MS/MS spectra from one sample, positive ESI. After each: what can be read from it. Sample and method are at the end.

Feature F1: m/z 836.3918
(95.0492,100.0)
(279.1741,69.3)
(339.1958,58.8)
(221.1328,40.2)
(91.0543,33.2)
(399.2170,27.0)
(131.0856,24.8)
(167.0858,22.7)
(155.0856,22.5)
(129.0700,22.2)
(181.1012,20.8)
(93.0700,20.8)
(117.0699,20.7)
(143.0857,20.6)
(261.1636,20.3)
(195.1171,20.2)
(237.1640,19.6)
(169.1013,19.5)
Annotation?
By mass alone: 169.1013 C13H13+, 155.0856 C12H11+, 143.0857 C11H11+, 131.0856 C10H11+, 129.0700 C10H9+, 117.0699 C9H9+, 93.0700 C7H9+, 91.0543 C7H7+. Possible markers: 91.0543 (benzyl or tropylium). No confident formula. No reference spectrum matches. Elutes at 3.5 min.

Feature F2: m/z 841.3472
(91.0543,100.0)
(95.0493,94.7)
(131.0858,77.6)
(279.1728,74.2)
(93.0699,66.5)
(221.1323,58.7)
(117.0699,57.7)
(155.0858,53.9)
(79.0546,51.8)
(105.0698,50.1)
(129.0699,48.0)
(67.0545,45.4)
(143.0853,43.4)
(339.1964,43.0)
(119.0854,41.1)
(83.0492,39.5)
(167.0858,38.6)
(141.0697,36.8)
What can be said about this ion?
By mass alone: 155.0858 C12H11+, 131.0858 C10H11+, 129.0699 C10H9+, 117.0699 C9H9+, 105.0698 C8H9+, 93.0699 C7H9+, 91.0543 C7H7+, 79.0546 C6H7+. Possible markers: 91.0543 (benzyl or tropylium). No confident formula. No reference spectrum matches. Elutes at 3.5 min.

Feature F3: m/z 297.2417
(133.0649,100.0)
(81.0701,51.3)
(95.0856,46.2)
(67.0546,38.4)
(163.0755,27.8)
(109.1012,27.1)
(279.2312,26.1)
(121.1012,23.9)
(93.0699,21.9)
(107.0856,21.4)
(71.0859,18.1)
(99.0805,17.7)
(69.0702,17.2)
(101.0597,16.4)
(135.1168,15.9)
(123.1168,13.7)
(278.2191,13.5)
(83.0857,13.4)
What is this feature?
Losses from the precursor: H2O to 279.2312. Composition C18H33O3+; not identified further. This scan alone may not settle the call. Estimated probability 0.91. Elutes at 3.6 min.

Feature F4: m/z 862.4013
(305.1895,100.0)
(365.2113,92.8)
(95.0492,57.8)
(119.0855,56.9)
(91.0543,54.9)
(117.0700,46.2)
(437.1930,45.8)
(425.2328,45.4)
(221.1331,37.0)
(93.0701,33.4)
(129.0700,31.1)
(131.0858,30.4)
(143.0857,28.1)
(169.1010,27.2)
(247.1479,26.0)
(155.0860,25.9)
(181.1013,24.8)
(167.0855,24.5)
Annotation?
By mass alone: 169.1010 C13H13+, 143.0857 C11H11+, 131.0858 C10H11+, 129.0700 C10H9+, 119.0855 C9H11+, 117.0700 C9H9+, 93.0701 C7H9+, 91.0543 C7H7+. Possible markers: 91.0543 (benzyl or tropylium). No confident formula. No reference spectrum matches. Elutes at 3.6 min.

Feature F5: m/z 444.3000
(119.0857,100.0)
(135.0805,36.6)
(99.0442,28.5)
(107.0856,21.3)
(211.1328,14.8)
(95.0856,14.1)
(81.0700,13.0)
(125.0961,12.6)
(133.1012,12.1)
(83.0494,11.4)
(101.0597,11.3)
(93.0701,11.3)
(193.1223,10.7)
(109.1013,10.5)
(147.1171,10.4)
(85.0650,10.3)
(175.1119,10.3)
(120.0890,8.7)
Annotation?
By mass alone: 147.1171 C11H15+, 133.1012 C10H13+, 119.0857 C9H11+, 109.1013 C8H13+, 107.0856 C8H11+, 95.0856 C7H11+, 93.0701 C7H9+, 81.0700 C6H9+. No confident formula. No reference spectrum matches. Elutes at 3.6 min.

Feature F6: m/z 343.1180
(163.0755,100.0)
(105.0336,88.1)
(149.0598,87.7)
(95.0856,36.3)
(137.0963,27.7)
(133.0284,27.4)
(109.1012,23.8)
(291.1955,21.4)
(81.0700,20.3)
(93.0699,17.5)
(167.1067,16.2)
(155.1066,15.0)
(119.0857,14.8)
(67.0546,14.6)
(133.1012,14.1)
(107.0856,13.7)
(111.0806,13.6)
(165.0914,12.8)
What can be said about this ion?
Likely formula C19H18O6 ([M+H]+, ion C19H19O6+). Estimated probability 0.88. Elutes at 3.6 min.
Chance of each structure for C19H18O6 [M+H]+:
- 2-[2-(2-oxo-2-phenylacetyl)oxyethoxy]ethyl benzoate, O=C(OCCOCCOC(=O)c1ccccc1)C(=O)c1ccccc1: 25%
- [3-(2-benzoyloxyethoxy)-3-oxopropyl] benzoate, O=C(CCOC(=O)c1ccccc1)OCCOC(=O)c1ccccc1: 4%
- other: 71%

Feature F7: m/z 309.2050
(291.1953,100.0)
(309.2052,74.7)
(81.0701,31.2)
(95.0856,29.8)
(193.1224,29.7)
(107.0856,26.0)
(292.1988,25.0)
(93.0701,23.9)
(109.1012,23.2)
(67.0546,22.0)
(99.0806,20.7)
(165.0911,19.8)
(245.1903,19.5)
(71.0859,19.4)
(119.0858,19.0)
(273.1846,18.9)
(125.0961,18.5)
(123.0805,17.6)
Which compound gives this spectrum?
Losses from the precursor: H2O to 291.1953, 2 H2O to 273.1846, CH2O2 + H2O to 245.1903. Tentatively the lipid FA 18:4;O2 (C18H28O4, [M+H]+). Estimated probability 0.58. Elutes at 3.6 min.

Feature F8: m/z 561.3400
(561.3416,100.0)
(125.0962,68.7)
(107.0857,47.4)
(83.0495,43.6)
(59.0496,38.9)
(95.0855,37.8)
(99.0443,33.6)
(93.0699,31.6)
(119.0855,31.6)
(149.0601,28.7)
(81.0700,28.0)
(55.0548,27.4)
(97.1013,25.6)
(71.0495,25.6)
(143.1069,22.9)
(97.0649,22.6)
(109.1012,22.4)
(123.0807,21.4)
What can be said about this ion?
Ion formula probably C30H50NaO8+. Another ion of the same compound would help confirm this. Estimated probability 0.82. Elutes at 3.6 min.

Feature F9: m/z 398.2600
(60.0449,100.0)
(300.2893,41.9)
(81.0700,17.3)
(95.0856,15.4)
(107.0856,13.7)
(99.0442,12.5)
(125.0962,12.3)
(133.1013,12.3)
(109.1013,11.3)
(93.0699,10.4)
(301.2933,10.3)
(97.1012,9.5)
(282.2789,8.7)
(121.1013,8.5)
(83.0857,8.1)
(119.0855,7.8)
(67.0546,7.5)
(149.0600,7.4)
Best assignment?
By mass alone: 133.1013 C10H13+, 109.1013 C8H13+, 107.0856 C8H11+, 97.1012 C7H13+, 95.0856 C7H11+, 93.0699 C7H9+, 81.0700 C6H9+, 60.0449 C2H6NO+. No confident formula. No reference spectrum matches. Elutes at 3.6 min.

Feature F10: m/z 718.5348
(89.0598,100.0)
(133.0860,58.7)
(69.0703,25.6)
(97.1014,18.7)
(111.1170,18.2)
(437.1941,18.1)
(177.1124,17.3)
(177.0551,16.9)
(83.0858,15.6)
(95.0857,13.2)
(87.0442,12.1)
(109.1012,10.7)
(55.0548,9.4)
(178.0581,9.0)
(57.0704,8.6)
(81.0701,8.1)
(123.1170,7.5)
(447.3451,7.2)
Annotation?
[M+NH4]+ of C35H72O13; a weak lead is CCCCCCCCCCCOCCOCCOCCOCCOCCOCCOCCOCCOCCOCCOCCOCCO or something close to it. Estimated probability 0.52. Elutes at 3.6 min.
Chance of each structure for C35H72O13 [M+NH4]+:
- CCCCCCCCCCCOCCOCCOCCOCCOCCOCCOCCOCCOCCOCCOCCOCCO: 24%
- other: 76%

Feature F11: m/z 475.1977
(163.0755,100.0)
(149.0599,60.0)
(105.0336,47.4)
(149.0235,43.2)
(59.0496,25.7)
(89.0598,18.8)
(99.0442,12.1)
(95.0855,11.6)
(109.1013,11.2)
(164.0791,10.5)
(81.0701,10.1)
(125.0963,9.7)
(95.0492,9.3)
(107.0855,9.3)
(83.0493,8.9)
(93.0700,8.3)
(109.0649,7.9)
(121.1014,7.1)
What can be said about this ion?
[M+H]+ of C25H30O9; a weak lead is O=C(OCCOCCOCCOCCOCCOC(=O)c1ccccc1)C(=O)c1ccccc1 or something close to it. Estimated probability 0.50. Elutes at 3.6 min.
Chance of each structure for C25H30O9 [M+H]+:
- O=C(OCCOCCOCCOCCOCCOC(=O)c1ccccc1)C(=O)c1ccccc1: 16%
- other: 84%

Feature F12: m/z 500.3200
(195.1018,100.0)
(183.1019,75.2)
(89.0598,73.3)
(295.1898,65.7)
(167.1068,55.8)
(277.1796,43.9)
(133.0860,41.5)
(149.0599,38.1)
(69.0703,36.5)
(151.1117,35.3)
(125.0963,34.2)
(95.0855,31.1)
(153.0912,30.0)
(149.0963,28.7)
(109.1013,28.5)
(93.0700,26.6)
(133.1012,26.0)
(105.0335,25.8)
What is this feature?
Likely formula C26H42O8 ([M+NH4]+, ion C26H46NO8+). This scan alone may not settle the call. Estimated probability 0.86. Elutes at 3.6 min.

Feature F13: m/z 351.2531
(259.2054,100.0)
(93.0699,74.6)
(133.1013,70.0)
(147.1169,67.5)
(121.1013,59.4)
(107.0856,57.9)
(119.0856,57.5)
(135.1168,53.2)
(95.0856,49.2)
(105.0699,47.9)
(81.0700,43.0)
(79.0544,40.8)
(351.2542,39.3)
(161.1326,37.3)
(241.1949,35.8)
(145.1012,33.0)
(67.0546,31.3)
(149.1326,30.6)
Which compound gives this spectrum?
Likely formula C21H34O4 ([M+H]+, ion C21H35O4+). Estimated probability 0.92. Elutes at 3.6 min.

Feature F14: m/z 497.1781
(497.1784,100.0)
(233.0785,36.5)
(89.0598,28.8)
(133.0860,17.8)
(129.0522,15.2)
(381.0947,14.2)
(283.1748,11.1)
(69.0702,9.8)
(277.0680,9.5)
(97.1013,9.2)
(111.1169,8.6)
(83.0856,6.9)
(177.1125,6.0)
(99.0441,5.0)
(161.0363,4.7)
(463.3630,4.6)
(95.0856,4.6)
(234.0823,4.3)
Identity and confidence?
Likely formula C25H30O9 ([M+Na]+, ion C25H30NaO9+). This scan alone may not settle the call. Estimated probability 0.83. Elutes at 3.6 min.

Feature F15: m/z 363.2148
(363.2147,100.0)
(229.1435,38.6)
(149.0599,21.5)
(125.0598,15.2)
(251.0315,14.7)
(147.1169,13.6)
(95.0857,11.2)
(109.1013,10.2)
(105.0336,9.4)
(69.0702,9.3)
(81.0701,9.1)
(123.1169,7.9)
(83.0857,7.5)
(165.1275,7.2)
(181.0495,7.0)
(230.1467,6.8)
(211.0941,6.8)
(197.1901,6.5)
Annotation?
Ion formula probably C19H32NaO5+. Another ion of the same compound would help confirm this. Estimated probability 0.77. Elutes at 3.6 min.

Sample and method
Sample origin: Homo sapiens
Acquired on: Q Exactive
Study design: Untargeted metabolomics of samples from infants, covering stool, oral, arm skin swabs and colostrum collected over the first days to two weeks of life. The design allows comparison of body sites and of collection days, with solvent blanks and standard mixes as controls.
Time: day 5
Material: oral cavity swab
Extract: ethanol-water (9:1)
Method: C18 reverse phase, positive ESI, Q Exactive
Keywords: SEED, untargeted metabolomics, fecal
MassIVE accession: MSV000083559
